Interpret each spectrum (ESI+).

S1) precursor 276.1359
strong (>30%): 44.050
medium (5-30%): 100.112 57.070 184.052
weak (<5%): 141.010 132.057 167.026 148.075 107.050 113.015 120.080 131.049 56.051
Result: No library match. No confident formula. Low-mass fragments fit 100.112 C6H14N+, 57.070 C4H9+. Retention 432 s.

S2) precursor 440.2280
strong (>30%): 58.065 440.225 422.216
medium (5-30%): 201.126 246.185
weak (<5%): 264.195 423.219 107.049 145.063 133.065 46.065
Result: [M+H]+ of C22H33NO8; a weak lead is CN(C)CC(c1ccc(OC2OC(C(=O)O)C(O)C(O)C2O)cc1)C1(O)CCCCC1 or something close to it. Class: Organooxygen compounds. Retention 535 s.
Ranked candidates for C22H33NO8 [M+H]+: CN(C)CC(c1ccc(OC2OC(C(=O)O)C(O)C(O)C2O)cc1)C1(O)CCCCC1 68%; other 32%
Annotated peaks: 58.065 C3H8N+; 201.126 C14H17O+; 246.185 C16H24NO+ (loss of C6H10O7); 264.195 C16H26NO2+ (loss of C6H8O6); 422.216 C22H32NO7+ (loss of H2O); 440.225 C22H34NO8+ (precursor)

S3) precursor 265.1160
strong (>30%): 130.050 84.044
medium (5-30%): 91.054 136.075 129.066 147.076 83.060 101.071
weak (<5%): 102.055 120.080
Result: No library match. Formula candidates: C11H18N2NaO4+ (score 0.10, explains 100%). Low-mass fragments fit 147.076 C5H11N2O3+, 136.075 C8H10NO+, 130.050 C5H8NO3+, 129.066 C5H9N2O2+, 101.071 C4H9N2O+, 91.054 C7H7+, 84.044 C4H6NO+, 83.060 C4H7N2+. Retention 524 s.

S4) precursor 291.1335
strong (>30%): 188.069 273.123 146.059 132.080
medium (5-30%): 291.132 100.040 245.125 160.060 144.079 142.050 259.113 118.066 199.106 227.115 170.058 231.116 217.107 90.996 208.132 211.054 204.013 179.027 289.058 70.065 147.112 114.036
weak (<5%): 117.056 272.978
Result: [M+H]+ of C15H18N2O4; a weak lead is O=C(O)CCCNC(Cc1c[nH]c2ccccc12)C(=O)O or something close to it. Retention 518 s.
Annotated peaks: 70.065 C4H8N+; 100.040 C4H6NO2+ (loss of C11H13NO2); 118.066 C8H8N+ (loss of C7H11NO4); 132.080 C9H10N+ (loss of C6H9NO4); 142.050 C6H8NO3+ (loss of C9H11NO); 146.059 C9H8NO+ (loss of C6H11NO3); 160.060 C6H10NO4+ (loss of C9H9N); 188.069 C11H10NO2+ (loss of C4H9NO2); 208.132 C12H18NO2+ (loss of C3HNO2); 273.123 C15H17N2O3+ (loss of H2O); 291.132 C15H19N2O4+ (precursor)

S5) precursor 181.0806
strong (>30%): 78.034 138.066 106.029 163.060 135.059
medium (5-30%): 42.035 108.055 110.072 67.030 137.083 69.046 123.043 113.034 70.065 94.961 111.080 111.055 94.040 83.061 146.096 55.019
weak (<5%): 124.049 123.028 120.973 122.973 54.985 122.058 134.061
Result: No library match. No confident formula. Low-mass fragments fit 78.034 C5H4N+, 70.065 C4H8N+, 67.030 C3H3N2+. Retention 419 s.

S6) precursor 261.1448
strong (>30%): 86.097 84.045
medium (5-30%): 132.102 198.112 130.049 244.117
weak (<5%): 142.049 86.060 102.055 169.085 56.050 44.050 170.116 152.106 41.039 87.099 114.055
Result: [M+H]+ of C11H20N2O5; a weak lead is 2-[[(4S)-4-amino-4-carboxybutanoyl]amino]hexanoic acid, CCCCC(NC(=O)CCC(N)C(=O)O)C(=O)O or something close to it. Class: Carboxylic acids and derivatives. Retention 444 s.
Ranked candidates for C11H20N2O5 [M+H]+: gamma-Glutamylleucine, CC(C)CC(NC(=O)CCC(N)C(=O)O)C(=O)O 30%; gamma-Glu-Ile, CCC(C)C(NC(=O)CCC(N)C(=O)O)C(=O)O 15%; 2-[[(4S)-4-amino-4-carboxybutanoyl]amino]hexanoic acid, CCCCC(NC(=O)CCC(N)C(=O)O)C(=O)O 8%; other 47%
Annotated peaks: 84.045 C4H6NO+ (loss of C7H15NO4); 86.097 C5H12N+ (loss of C6H9NO5); 130.049 C5H8NO3+ (loss of C6H13NO2); 132.102 C6H14NO2+ (loss of C5H7NO3); 142.049 C6H8NO3+ (loss of C5H13NO2); 198.112 C10H16NO3+ (loss of CH5NO2); 244.117 C11H18NO5+ (loss of NH3)

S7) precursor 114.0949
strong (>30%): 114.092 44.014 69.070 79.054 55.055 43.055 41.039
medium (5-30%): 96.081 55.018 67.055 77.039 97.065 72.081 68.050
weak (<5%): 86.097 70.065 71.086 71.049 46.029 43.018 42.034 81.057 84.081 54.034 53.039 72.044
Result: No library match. No confident formula. Retention 449 s.

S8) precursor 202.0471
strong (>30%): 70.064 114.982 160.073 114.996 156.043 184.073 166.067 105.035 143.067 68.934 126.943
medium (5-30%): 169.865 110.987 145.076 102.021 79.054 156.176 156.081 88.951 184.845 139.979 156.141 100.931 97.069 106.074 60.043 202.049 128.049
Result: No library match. No confident formula. Low-mass fragments fit 79.054 C6H7+. Retention 469 s.

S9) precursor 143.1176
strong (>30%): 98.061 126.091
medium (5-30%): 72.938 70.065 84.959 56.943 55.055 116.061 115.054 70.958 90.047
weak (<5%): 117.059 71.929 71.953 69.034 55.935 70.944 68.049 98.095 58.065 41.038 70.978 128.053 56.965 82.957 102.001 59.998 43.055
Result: Best ion formula, uncertain: C7H15N2O+. This ion alone may not settle the call. Retention 429 s.
Annotated peaks: 55.055 C4H7+ (loss of C3H8N2O); 70.065 C4H8N+ (loss of C3H7NO); 98.061 C5H8NO+ (loss of C2H7N); 126.091 C7H12NO+ (loss of NH3)

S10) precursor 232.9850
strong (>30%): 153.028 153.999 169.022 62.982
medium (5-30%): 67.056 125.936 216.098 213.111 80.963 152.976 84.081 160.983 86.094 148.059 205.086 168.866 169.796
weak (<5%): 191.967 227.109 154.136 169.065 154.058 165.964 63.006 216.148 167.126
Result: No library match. No confident formula. Precursor loses SO3 to 153.028. Retention 490 s.

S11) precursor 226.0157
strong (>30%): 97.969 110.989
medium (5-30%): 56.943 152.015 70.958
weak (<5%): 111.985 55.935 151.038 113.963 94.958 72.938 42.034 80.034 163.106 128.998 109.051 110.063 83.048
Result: Reads as inorganic or metal-containing ion. Retention 430 s.

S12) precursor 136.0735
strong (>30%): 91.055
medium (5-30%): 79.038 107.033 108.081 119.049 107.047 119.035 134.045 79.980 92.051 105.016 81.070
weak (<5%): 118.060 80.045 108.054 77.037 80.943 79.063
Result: The ion is C6H11NNaO+. This ion alone may not settle the call. Retention 446 s.

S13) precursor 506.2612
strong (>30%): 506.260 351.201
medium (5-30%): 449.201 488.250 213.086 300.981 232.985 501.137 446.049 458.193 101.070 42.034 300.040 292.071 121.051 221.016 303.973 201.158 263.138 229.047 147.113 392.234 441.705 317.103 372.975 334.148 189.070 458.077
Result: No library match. Formula candidates: C24H36N5O7+ (score 0.10, explains 62%). Precursor loses H2O to 488.250. Low-mass fragments fit 101.070 C4H9N2O+, 42.034 C2H4N+. Retention 508 s.

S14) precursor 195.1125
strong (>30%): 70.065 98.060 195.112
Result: [M+H]+ of C10H14N2O2; a weak lead is O=C1C2CCCN2C(=O)C2CCCN12 or something close to it. Retention 441 s.
Ranked candidates for C10H14N2O2 [M+H]+: O=C1C2CCCN2C(=O)C2CCCN12 68%; other 32%
Annotated peaks: 70.065 C4H8N+ (loss of C6H7NO2); 98.060 C5H8NO+ (loss of C5H7NO); 195.112 C10H15N2O2+ (precursor)

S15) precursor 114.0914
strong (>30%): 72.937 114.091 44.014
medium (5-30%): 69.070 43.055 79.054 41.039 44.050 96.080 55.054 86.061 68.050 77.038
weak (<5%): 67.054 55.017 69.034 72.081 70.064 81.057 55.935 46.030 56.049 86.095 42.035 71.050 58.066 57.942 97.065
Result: Tentatively Caprolactam, OC1=NCCCCC1 (C6H11NO, [M+H]+). Class: Lactams. Retention 512 s.
Ranked candidates for C6H11NO [M+H]+: Caprolactam, OC1=NCCCCC1 63%; other 37%
Annotated peaks: 41.039 C3H5+ (loss of C3H7NO); 43.055 C3H7+ (loss of C3H5NO); 44.014 CH2NO+ (loss of C5H10); 44.050 C2H6N+ (loss of C4H6O); 55.054 C4H7+ (loss of C2H5NO); 67.054 C5H7+ (loss of CH5NO); 68.050 C4H6N+ (loss of C2H6O); 69.070 C5H9+ (loss of CH3NO); 79.054 C6H7+ (loss of H2O + NH3); 86.061 C4H8NO+ (loss of C2H4); 96.080 C6H10N+ (loss of H2O); 114.091 C6H12NO+ (precursor)

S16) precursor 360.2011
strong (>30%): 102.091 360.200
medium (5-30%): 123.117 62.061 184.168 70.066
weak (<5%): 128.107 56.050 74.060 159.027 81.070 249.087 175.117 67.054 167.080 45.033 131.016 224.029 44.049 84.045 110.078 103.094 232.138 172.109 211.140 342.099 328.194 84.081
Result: Likely formula C17H29NO7 ([M+H]+, ion C17H30NO7+). Retention 485 s.
Ranked candidates for C17H29NO7 [M+H]+: CC1(C)CC(OC(=O)CC(CC(=O)O)C(=O)O)CC(C)(C)N1CCO (in silico) 13%; other 87%
Annotated peaks: 62.061 C2H8NO+; 70.066 C4H8N+; 102.091 C5H12NO+; 123.117 C9H15+; 128.107 C7H14NO+; 184.168 C11H22NO+ (loss of C6H8O6); 360.200 C17H30NO7+ (precursor)

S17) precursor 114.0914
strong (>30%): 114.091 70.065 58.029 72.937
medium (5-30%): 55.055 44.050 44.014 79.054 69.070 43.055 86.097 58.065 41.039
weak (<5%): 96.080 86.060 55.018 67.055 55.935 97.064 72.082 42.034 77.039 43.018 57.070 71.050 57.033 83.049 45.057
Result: Likely formula C6H11NO ([M+H]+, ion C6H12NO+). Retention 439 s.
Annotated peaks: 41.039 C3H5+ (loss of C3H7NO); 43.055 C3H7+ (loss of C3H5NO); 44.014 CH2NO+ (loss of C5H10); 44.050 C2H6N+ (loss of C4H6O); 55.018 C3H3O+ (loss of C3H9N); 55.055 C4H7+ (loss of C2H5NO); 58.029 C2H4NO+ (loss of C4H8); 58.065 C3H8N+ (loss of C3H4O); 69.070 C5H9+ (loss of CH3NO); 70.065 C4H8N+ (loss of C2H4O); 79.054 C6H7+ (loss of H2O + NH3); 86.060 C4H8NO+ (loss of C2H4); 86.097 C5H12N+ (loss of CO); 96.080 C6H10N+ (loss of H2O); 114.091 C6H12NO+ (precursor)

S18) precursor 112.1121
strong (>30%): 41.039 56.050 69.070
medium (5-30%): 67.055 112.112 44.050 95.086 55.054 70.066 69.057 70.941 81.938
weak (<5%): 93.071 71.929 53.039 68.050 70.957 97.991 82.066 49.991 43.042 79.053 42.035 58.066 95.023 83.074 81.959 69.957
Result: Best ion formula, uncertain: C7H14N+. The call may need more than this one scan. Retention 421 s.
Annotated peaks: 41.039 C3H5+ (loss of C4H9N); 53.039 C4H5+ (loss of C3H9N); 55.054 C4H7+ (loss of C3H7N); 56.050 C3H6N+ (loss of C4H8); 67.055 C5H7+ (loss of C2H7N); 69.070 C5H9+ (loss of C2H5N); 70.066 C4H8N+ (loss of C3H6); 95.086 C7H11+ (loss of NH3); 112.112 C7H14N+ (precursor)

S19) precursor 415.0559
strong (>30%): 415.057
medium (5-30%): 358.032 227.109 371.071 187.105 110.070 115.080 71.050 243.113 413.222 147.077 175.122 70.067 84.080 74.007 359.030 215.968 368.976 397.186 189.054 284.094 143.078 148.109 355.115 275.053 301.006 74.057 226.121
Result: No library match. No confident formula. Low-mass fragments fit 84.080 C5H10N+. Retention 458 s.

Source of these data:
Source: Homo sapiens
Mass spectrometer: 6545 Q-TOF LC/MS
Project: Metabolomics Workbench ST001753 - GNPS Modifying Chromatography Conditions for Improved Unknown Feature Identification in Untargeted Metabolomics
Keywords: GNPS
MassIVE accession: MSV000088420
